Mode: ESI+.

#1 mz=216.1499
strong (>30%): 147.092 [C9H11N2+] 216.151 [precursor]
medium (5-30%): 70.066 [C4H8N+] 97.065 120.081 [C8H10N+] 123.081 149.108 [C9H13N2+] 198.104 199.123 [C13H15N2+]
weak (<5%): 111.044
Call: Ion C13H18N3+, likely [M+H]+ of C13H17N3; structure open. (p = 0.75). Retention time: 2.5 min.

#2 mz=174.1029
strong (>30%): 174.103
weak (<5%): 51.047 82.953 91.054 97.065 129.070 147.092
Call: Ion C10H12N3+, likely [M+H]+ of C10H11N3; structure open. Retention time: 2.7 min.

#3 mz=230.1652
strong (>30%): 70.065 [C4H8N+] 230.166 [precursor]
medium (5-30%): 109.065 111.081 123.081 139.111 161.108 [C10H13N2+] 213.139 [C14H17N2+]
weak (<5%): 132.081 [C9H10N+] 213.104
Call: Ion C14H20N3+, likely [M+H]+ of C14H19N3; structure open. (p = 0.79). Retention time: 2.9 min.

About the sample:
Organism: Homo sapiens
MS platform: Q Exactive
Treatment: hydrogen peroxide bleaching
Method: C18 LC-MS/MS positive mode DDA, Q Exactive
Material: tooth crown (enamel and dentin)
Study: phase 3 300 human teeth samples
